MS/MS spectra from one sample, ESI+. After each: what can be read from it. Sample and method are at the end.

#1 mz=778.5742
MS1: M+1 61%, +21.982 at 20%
top: 387.2865. high: 67.0541 [C5H7+]	81.0698 [C6H9+]	91.0540 [C7H7+]	92.0082	93.0699 [C7H9+]	95.0852 [C7H11+]	294.3160. mid: 79.0541 [C6H7+]	97.0646 [C6H9O+]	104.9418	105.0698 [C8H9+]	107.0859 [C8H11+]	215.2113	362.3049 [C23H40NO2+]	392.2916 [C20H43NO4P+].
-> Ion formula C45H81NO7P+; adduct and structure open. Likely class: Glycerophospholipids. Elutes at 20.9 min. Collision energy 30.

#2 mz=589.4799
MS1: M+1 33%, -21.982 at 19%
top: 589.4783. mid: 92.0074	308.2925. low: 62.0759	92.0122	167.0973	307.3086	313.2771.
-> Ion formula C35H66NaO5+; adduct and structure open. This ion alone may not settle the call. Elutes at 20.8 min. Collision energy 30.

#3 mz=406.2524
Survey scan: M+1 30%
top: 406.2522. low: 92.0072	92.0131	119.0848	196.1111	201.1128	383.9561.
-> Tentative composition C30H32N+. A better scan would help confirm this. Elutes at 20.9 min. Collision energy 30.

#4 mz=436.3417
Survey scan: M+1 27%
top: 149.0231 [C8H5O3+]. mid: 57.0700 [C4H9+]	71.0853 [C5H11+]	167.0336 [C8H7O4+].
-> C26H46NO4+; most likely C26H42O4 as [M+NH4]+. No structure assigned. Likely class: Benzene and substituted derivatives. Elutes at 20.9 min. Collision energy 30.
Candidates for C26H42O4 [M+NH4]+, with the chance of each: 0.11 Dinonyl phthalate, CCCCCCCCCOC(=O)c1ccccc1C(=O)OCCCCCCCCC; 0.05 Octyl decyl phthalate, CCCCCCCCCCOC(=O)c1ccccc1C(=O)OCCCCCCCC; 0.04 1-O-heptyl 2-O-undecyl benzene-1,2-dicarboxylate, CCCCCCCCCCCOC(=O)c1ccccc1C(=O)OCCCCCCC; 0.03 bis(2-ethylheptyl) benzene-1,2-dicarboxylate, CCCCCC(CC)COC(=O)c1ccccc1C(=O)OCC(CC)CCCCC; 0.77 none of these

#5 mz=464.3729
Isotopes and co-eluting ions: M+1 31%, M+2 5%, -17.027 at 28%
top: 74.0963 [C4H12N+]. low: 57.0698	149.0234.
-> Tentative composition C28H50NO4+. Elutes at 20.8 min. Collision energy 30.

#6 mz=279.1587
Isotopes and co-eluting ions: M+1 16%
top: 149.0230 [C8H5O3+]. mid: 71.0855 [C5H11+]. low: 57.0699 [C4H9+]	167.0335.
-> [M+H]+ of C16H22O4; best candidate, uncertain: MEHP, CCCCC(CC)COC(=O)c1ccccc1C(=O)O. Likely class: Benzene and substituted derivatives. Elutes at 20.8 min. Collision energy 30.
Candidates for C16H22O4 [M+H]+, with the chance of each: 0.66 MEHP, CCCCC(CC)COC(=O)c1ccccc1C(=O)O; 0.04 Octyl hydrogen phthalate, CCCCCCCCOC(=O)c1ccccc1C(=O)O; 0.30 none of these

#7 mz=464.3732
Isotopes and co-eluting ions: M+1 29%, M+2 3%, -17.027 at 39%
top: 74.0963 [C4H12N+]. low: 57.0700	149.0235.
-> Tentative composition C28H50NO4+. Elutes at 20.9 min. Collision energy 30.

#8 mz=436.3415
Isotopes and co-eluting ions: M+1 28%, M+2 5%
top: 149.0229 [C8H5O3+]. mid: 57.0699 [C4H9+]	71.0854 [C5H11+]	167.0334 [C8H7O4+].
-> C26H46NO4+; most likely C26H42O4 as [M+NH4]+. No structure assigned. Likely class: Benzene and substituted derivatives. Elutes at 20.8 min. Collision energy 30.
Candidates for C26H42O4 [M+NH4]+, with the chance of each: 0.11 Dinonyl phthalate, CCCCCCCCCOC(=O)c1ccccc1C(=O)OCCCCCCCCC; 0.05 Octyl decyl phthalate, CCCCCCCCCCOC(=O)c1ccccc1C(=O)OCCCCCCCC; 0.04 1-O-heptyl 2-O-undecyl benzene-1,2-dicarboxylate, CCCCCCCCCCCOC(=O)c1ccccc1C(=O)OCCCCCCC; 0.03 bis(2-ethylheptyl) benzene-1,2-dicarboxylate, CCCCCC(CC)COC(=O)c1ccccc1C(=O)OCC(CC)CCCCC; 0.77 none of these

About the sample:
Species: Mus musculus
MS platform: Thermo Q Exactive Orbitrap
Run details: dose: 100 uM; genotype: Bckdha knockout; material: differentiated adipocytes (cultured cells); cobalamin: 500 nM; treatment: iso-FA 16:0[D7] tracer; strain: 3T3-L1; time: 96 h
Data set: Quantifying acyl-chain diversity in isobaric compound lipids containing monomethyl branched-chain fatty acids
